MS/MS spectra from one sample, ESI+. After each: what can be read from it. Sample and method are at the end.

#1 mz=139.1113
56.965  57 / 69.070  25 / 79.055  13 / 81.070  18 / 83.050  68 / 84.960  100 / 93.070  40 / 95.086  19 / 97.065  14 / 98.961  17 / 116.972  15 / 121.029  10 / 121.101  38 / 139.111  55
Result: Ion formula C9H15O+; adduct and structure open. Confidence 1.00. Retention time: 0.1 min.
Peak assignments: 69.070 C5H9+; 79.055 C6H7+; 81.070 C6H9+; 83.050 C5H7O+; 93.070 C7H9+; 95.086 C7H11+; 97.065 C6H9O+; 121.101 C9H13+; 139.111 C9H15O+ precursor
Chance of each structure for C9H14O [M+H]+: Trans,cis-2,6-Nonadienal, CCC=CCCC=CC=O, p=0.08; 7-methyloct-6-en-1-yn-3-ol, C#CC(O)CCC=C(C)C, p=0.05; CC(C)C1C=CC(=O)CC1, p=0.05; something else, p=0.82

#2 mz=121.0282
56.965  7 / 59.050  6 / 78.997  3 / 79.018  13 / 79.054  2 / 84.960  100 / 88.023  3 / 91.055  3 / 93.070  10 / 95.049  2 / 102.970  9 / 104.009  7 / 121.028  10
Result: Reads as calcium adduct ion (CaCH9N2O2+). Confidence 0.79. Retention time: 0.1 min.

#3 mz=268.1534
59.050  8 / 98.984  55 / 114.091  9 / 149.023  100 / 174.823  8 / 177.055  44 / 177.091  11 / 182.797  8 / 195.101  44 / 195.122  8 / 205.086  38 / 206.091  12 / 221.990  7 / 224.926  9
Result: Neutral losses: C3H9NO2 to 177.091. By mass alone: 59.050 C3H7O+. Retention time: 0.1 min.

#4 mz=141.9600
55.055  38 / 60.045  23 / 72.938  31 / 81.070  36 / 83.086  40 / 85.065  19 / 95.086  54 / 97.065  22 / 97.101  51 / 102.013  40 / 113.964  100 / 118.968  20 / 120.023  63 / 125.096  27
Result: Unknown. Retention time: 0.1 min.

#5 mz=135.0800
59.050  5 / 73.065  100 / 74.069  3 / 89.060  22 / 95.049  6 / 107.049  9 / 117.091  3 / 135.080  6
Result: Ion formula C9H11O+; adduct and structure open. Retention time: 0.1 min.

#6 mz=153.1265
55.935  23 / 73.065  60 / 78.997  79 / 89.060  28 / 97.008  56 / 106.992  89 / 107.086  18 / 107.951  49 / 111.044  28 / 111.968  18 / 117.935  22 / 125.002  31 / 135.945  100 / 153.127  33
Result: Likely formula C10H16O ([M+H]+, ion C10H17O+). Some main peaks are unassigned, so the spectrum may be mixed. Retention time: 0.1 min.

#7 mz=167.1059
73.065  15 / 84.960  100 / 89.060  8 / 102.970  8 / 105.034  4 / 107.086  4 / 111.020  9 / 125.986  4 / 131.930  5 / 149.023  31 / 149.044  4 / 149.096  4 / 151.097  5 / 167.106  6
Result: Likely formula C10H14O2 ([M+H]+, ion C10H15O2+). Some main peaks are unassigned, so the spectrum may be mixed. Retention time: 0.1 min.

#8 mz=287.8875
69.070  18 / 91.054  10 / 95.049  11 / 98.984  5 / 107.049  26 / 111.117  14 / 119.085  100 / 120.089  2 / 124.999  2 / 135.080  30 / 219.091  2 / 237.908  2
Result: By mass alone: 69.070 C5H9+. Retention time: 0.1 min.

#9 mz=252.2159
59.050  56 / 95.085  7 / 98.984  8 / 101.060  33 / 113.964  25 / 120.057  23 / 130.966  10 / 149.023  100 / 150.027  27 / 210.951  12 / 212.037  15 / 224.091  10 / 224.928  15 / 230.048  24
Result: No confident match or formula. Retention time: 0.1 min.

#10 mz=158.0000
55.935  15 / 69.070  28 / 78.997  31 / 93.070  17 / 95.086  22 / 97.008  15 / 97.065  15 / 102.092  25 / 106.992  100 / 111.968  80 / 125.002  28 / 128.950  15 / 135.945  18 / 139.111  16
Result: Not annotated. Retention time: 0.1 min.

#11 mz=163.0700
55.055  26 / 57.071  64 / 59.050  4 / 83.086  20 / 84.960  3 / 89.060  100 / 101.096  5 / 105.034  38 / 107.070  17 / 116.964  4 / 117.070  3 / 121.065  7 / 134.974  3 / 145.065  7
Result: By mass alone: 107.070 C4H11O3+, 89.060 C4H9O2+. Commonly read as 89.060 (polyethylene glycol unit), though other structures fit. Retention time: 0.1 min.

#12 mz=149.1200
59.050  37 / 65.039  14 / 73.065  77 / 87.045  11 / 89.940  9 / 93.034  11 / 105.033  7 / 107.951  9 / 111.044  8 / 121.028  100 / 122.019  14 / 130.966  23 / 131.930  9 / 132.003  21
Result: Unknown. Retention time: 0.1 min.

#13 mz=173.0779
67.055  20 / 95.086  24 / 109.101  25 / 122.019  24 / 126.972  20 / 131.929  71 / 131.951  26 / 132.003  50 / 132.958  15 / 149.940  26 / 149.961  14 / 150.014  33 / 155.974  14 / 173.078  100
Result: Ion formula C6H14NaO4+; adduct and structure open. This ion alone may not settle the call. Some main peaks are unassigned, so the spectrum may be mixed. Retention time: 0.1 min.

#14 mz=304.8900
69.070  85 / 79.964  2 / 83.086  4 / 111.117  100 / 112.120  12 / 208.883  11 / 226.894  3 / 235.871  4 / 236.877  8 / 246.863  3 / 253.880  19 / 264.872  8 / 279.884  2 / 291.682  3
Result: Likely inorganic or metal-containing ion. Confidence 0.80. Retention time: 0.2 min.

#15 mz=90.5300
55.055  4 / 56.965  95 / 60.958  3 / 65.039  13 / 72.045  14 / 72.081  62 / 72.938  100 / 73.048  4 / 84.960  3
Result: No confident match or formula. Retention time: 0.2 min.

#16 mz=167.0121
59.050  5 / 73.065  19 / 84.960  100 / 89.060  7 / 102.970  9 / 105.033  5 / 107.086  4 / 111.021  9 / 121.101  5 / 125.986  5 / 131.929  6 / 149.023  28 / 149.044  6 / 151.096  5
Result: Likely inorganic or metal-containing ion. A better scan would help confirm this. Confidence 0.61. Retention time: 0.2 min.

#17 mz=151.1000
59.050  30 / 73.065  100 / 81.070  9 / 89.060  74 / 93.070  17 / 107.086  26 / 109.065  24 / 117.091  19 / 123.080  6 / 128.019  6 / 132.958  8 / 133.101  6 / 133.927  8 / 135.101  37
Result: By mass alone: 107.086 C8H11+, 93.070 C7H9+, 81.070 C6H9+. Retention time: 0.2 min.

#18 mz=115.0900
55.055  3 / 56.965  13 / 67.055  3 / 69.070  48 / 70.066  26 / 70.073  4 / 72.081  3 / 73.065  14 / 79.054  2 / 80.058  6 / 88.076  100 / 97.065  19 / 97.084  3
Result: Unassigned. Retention time: 0.2 min.

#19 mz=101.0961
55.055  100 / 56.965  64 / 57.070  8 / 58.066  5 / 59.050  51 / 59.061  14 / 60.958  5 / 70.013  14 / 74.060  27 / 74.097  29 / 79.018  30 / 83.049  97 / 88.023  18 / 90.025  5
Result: Ion formula probably C6H13O+. A better scan would help confirm this. Some main peaks are unassigned, so the spectrum may be mixed. Retention time: 0.2 min.

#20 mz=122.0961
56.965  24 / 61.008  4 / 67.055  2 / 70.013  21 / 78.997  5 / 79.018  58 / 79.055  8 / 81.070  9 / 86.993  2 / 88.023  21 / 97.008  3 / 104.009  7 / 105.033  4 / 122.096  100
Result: Ion formula C8H12N+; adduct and structure open. A better scan would help confirm this. Retention time: 0.2 min.

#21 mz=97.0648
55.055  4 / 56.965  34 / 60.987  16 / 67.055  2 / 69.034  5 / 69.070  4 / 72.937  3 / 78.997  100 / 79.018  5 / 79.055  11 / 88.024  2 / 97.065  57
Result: Ion formula probably C6H9O+. Possibly formed in the source. Retention time: 0.2 min.

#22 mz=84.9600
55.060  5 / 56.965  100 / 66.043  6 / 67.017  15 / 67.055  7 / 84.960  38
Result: Neutral losses: CO to 56.965. Retention time: 0.2 min.

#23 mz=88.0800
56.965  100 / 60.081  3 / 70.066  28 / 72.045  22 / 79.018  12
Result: No confident match or formula. Retention time: 0.2 min.

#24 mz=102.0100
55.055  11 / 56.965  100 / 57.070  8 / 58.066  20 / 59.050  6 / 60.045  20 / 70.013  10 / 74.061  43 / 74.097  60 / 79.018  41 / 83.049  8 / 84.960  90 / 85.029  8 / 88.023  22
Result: By mass alone: 79.018 C5H3O+. Retention time: 0.2 min.

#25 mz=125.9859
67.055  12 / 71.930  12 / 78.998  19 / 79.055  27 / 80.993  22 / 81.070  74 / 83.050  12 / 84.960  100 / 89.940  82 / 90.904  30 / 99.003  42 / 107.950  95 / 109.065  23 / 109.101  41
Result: Likely inorganic or metal-containing ion. A better scan would help confirm this. Confidence 0.78. Retention time: 0.2 min.

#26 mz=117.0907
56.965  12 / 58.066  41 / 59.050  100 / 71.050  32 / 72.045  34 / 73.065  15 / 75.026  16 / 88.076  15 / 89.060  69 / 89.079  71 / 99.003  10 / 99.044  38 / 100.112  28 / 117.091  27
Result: Ion formula probably C6H13O2+. Retention time: 0.2 min.

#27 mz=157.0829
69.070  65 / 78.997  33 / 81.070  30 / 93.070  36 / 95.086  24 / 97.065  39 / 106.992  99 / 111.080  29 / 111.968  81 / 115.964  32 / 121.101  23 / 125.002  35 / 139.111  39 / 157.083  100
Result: Ion formula probably C6H14NaO3+. A better scan would help confirm this. Some main peaks are unassigned, so the spectrum may be mixed. Retention time: 0.2 min.

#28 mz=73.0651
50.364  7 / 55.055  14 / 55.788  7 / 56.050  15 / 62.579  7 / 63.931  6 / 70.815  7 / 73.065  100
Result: Ion formula C4H9O+; adduct and structure open. A better scan would help confirm this. Retention time: 0.2 min.

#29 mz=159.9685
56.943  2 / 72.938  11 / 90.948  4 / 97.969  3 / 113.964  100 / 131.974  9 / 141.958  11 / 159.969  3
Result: Likely inorganic or metal-containing ion. Confidence 0.80. Retention time: 0.2 min.

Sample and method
The study covers: Bacteria, Fungi
Mass spectrometer: Q Exactive Plus
Study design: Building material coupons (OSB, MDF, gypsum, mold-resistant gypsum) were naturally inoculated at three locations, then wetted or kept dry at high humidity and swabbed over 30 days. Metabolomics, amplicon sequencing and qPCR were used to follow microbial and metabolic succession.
Material: building material coupon swab
Setting: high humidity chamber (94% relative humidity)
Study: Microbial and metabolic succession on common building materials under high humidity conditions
